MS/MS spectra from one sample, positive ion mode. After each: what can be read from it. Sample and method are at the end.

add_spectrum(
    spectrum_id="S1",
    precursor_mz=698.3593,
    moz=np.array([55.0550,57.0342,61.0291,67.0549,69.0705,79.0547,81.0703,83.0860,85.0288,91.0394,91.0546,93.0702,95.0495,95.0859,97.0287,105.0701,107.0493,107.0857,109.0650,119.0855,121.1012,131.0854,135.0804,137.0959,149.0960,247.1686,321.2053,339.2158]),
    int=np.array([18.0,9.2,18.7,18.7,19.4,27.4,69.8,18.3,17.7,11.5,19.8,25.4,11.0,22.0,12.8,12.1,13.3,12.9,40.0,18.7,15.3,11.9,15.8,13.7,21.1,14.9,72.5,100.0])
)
Likely formula C31H52O16 ([M+NH4]+, ion C31H56NO16+). Confidence 0.76. Collision energy 27.5.

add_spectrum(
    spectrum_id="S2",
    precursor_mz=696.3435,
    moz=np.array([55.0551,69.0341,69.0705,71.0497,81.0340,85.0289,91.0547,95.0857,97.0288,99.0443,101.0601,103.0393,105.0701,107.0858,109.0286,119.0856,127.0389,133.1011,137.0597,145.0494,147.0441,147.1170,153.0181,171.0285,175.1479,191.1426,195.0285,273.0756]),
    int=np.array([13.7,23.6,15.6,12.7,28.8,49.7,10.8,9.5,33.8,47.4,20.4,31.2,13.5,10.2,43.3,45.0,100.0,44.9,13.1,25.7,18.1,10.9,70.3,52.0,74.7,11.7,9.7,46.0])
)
Best ion formula, uncertain: C31H54NO16+. Confidence 0.68. Collision energy 27.5.

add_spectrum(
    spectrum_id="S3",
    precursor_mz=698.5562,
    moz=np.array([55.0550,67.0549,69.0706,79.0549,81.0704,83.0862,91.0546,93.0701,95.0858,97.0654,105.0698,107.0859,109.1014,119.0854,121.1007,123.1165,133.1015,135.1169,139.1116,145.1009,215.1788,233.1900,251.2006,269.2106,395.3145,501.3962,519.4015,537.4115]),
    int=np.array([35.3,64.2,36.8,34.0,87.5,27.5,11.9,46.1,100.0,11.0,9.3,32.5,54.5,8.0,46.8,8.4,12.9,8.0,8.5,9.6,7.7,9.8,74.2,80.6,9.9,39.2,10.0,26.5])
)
Likely formula C40H72O8 ([M+NH4]+, ion C40H76NO8+). Confidence 0.78. Collision energy 27.5.

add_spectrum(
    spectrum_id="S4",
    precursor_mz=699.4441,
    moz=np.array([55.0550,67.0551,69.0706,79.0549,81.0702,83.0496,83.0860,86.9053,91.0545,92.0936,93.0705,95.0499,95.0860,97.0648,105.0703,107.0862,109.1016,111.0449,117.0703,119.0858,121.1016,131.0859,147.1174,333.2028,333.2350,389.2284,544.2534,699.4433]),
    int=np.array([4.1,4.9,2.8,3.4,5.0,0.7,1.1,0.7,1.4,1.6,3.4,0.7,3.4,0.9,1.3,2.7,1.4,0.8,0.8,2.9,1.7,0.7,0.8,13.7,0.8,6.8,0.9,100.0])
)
Low-mass fragments fit 93.0705 C7H9+, 81.0702 C6H9+, 79.0549 C6H7+. No formula scored well. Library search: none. Collision energy 27.5.

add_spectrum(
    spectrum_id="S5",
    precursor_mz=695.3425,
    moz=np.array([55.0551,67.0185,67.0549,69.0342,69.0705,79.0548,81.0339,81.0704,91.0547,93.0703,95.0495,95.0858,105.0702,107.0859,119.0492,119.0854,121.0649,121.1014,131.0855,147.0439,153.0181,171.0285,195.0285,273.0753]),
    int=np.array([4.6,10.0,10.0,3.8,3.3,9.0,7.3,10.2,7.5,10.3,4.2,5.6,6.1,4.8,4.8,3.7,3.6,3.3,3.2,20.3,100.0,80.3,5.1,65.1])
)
Best ion formula, uncertain: C39H51O11+. Confidence 0.82. Collision energy 27.5.

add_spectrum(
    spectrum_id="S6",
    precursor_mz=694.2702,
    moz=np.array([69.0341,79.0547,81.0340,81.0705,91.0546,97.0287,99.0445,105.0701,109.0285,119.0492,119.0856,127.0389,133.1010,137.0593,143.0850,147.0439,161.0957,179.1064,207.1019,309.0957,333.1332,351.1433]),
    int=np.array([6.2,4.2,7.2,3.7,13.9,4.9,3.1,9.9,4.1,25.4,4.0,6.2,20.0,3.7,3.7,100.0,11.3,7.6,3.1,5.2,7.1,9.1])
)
Likely formula C33H40O15 ([M+NH4]+, ion C33H44NO15+). Confidence 0.78. Collision energy 27.5.

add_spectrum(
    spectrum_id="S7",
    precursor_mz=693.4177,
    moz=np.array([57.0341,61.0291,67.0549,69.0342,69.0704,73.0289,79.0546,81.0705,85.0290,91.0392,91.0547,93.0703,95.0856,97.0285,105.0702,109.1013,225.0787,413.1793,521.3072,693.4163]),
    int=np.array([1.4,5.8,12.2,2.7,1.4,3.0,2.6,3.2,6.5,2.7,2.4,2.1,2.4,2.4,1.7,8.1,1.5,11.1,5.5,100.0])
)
Low-mass fragments fit 109.1013 C8H13+, 85.0290 C4H5O2+, 67.0549 C5H7+. Formula candidates: C36H62NaO11+, score 0.24. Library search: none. Collision energy 27.5.

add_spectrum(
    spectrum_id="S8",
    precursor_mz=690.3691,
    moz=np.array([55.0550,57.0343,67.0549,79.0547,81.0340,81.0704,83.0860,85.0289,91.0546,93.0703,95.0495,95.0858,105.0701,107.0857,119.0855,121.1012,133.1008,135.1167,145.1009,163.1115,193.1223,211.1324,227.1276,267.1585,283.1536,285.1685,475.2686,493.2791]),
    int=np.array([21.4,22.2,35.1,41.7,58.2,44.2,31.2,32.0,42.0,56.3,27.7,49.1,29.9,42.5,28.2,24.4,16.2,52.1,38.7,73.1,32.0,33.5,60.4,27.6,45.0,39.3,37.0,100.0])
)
Main product ions: 493.2791 C27H41O8+, 227.1276 C12H19O4+, 163.1115 C11H15O+, 81.0340 C5H5O+. Tentatively the lipid MGDG 24:5;O4 (C33H52O14, [M+NH4]+). Confidence 0.52. Collision energy 27.5.

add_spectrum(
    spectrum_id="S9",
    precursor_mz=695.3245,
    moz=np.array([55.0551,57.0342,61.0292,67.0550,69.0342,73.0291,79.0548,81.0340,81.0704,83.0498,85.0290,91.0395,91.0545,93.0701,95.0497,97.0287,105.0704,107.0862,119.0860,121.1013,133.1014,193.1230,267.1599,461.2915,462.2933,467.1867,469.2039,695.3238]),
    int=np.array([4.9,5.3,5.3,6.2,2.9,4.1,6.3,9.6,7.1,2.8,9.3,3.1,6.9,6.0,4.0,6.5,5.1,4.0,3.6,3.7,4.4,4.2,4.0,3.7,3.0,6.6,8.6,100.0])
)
Low-mass fragments fit 85.0290 C4H5O2+, 81.0704 C6H9+, 81.0340 C5H5O+. No formula scored well. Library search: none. Collision energy 27.5.

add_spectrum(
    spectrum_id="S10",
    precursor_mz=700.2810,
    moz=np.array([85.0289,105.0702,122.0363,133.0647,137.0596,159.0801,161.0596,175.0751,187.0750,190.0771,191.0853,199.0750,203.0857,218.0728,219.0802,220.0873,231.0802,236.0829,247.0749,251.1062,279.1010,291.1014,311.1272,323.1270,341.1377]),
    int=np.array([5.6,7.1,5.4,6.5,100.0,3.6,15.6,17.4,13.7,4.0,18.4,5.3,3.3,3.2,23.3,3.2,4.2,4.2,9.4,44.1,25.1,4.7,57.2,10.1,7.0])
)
Main product ions: 311.1272 C19H19O4+, 137.0596 C8H9O2+. [M+NH4]+ of C32H42O16; a weak lead is COc1cc(C2Oc3c(OC)cc(C=CCOC4OC(CO)C(O)C(O)C4O)cc3C2CO)ccc1OC1OC(CO)C(O)C(O)C1O or something close to it. Likely class: 2-arylbenzofuran flavonoids. Confidence 0.52. Collision energy 27.5.

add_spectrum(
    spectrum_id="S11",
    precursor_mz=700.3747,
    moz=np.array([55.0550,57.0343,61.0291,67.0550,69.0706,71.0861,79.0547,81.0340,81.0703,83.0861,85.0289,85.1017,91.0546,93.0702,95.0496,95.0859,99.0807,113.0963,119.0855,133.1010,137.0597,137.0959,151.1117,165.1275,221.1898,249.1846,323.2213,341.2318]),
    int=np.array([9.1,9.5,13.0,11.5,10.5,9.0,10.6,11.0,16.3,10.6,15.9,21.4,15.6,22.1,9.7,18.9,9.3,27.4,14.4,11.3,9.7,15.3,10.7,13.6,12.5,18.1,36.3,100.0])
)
Low-mass fragments fit 113.0963 C7H13O+, 93.0702 C7H9+, 85.1017 C6H13+. Formula candidates: C31H58NO16+, score 0.66. The first would be C31H54O16 as [M+NH4]+. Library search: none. Collision energy 27.5.

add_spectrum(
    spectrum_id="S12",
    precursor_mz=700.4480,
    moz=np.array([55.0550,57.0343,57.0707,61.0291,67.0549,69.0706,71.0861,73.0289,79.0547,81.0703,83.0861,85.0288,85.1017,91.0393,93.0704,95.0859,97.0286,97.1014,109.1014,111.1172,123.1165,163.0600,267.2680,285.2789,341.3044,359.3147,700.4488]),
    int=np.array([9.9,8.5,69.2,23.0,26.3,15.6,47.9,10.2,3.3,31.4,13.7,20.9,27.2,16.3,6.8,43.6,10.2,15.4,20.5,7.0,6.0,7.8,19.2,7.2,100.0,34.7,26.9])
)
Main product ions: 341.3044 C21H41O3+, 57.0707 C4H9+. Best ion formula, uncertain: C33H66NO14+. Collision energy 27.5.

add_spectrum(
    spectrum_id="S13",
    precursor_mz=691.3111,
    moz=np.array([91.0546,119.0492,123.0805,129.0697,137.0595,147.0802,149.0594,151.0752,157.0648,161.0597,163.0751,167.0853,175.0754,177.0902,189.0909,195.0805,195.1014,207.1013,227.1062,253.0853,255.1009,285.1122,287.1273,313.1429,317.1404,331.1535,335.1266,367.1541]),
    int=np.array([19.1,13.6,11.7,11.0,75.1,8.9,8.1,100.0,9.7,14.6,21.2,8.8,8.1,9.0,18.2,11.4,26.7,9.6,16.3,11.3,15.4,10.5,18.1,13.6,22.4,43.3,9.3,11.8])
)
Low-mass fragments fit 129.0697 C10H9+, 123.0805 C8H11O+, 91.0546 C7H7+. Formula candidates: C39H47O11+, score 0.60. The first would be C39H46O11 as [M+H]+. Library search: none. Collision energy 27.5.

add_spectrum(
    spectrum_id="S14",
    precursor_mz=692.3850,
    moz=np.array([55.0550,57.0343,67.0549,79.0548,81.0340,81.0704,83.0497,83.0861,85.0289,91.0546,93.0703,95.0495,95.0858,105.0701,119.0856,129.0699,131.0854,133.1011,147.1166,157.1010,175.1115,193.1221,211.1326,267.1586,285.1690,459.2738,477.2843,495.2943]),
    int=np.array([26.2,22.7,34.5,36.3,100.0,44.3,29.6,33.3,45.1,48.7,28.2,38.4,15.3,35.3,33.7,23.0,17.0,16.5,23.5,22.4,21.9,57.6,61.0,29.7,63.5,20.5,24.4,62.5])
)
Tentatively the lipid MGDG 24:4;O4 (C33H54O14, [M+NH4]+). Confidence 0.56. Collision energy 27.5.

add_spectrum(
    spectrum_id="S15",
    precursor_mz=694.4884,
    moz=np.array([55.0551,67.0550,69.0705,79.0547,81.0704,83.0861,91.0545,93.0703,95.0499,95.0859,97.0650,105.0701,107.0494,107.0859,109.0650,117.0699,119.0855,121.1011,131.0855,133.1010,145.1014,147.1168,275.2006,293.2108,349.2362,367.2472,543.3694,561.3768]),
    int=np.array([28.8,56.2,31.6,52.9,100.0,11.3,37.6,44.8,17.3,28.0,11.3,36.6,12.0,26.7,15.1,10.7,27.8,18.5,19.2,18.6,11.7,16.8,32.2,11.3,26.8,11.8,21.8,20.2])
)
Low-mass fragments fit 93.0703 C7H9+, 81.0704 C6H9+, 79.0547 C6H7+. No formula scored well. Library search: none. Collision energy 27.5.

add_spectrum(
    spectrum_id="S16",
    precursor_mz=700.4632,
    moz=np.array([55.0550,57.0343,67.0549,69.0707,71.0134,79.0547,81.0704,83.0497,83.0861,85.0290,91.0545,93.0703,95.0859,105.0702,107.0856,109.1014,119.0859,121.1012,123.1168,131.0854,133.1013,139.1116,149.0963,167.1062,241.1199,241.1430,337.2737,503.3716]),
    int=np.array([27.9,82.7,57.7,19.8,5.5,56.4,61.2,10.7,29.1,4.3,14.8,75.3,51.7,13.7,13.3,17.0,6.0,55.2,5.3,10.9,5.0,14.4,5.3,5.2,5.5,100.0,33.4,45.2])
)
Best ion formula, uncertain: C37H66NO11+. Confidence 0.63. Collision energy 27.5.

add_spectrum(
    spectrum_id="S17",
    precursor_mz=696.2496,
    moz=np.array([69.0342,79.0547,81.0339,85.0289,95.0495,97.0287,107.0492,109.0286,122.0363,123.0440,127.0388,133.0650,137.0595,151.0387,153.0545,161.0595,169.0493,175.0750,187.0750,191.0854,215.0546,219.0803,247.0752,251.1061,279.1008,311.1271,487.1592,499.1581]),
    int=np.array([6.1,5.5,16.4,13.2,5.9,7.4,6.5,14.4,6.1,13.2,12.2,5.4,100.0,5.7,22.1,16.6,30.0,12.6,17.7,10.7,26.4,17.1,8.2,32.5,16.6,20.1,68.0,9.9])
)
Likely formula C32H38O16 ([M+NH4]+, ion C32H42NO16+). Confidence 0.82. Collision energy 27.5.

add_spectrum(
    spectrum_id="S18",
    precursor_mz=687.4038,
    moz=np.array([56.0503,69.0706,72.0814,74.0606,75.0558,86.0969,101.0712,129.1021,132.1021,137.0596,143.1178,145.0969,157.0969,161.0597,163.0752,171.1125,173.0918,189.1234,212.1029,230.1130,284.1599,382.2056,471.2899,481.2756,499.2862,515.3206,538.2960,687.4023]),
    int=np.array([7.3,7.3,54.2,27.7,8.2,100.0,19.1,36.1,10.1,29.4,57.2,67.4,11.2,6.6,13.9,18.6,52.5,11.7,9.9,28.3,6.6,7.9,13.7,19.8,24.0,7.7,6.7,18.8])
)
Low-mass fragments fit 145.0969 C6H13N2O2+, 143.1178 C7H15N2O+, 86.0969 C5H12N+. No formula scored well. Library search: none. Collision energy 27.5.

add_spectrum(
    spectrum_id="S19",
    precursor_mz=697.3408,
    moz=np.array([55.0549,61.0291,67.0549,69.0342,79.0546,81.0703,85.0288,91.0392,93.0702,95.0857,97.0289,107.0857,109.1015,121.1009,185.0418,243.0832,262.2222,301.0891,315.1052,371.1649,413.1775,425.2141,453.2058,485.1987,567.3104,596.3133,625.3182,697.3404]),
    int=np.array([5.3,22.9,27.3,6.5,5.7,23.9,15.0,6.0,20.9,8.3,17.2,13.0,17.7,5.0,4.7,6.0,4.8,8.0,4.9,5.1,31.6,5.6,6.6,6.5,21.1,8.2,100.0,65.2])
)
Low-mass fragments fit 81.0703 C6H9+, 67.0549 C5H7+, 61.0291 C2H5O2+. No formula scored well. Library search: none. Collision energy 27.5.

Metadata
Species named by the depositors: Cycas revoluta
MS platform: Q Exactive
Dataset: Reference metabolome of Cycas revoluta, several tissues, redundant spectra removed
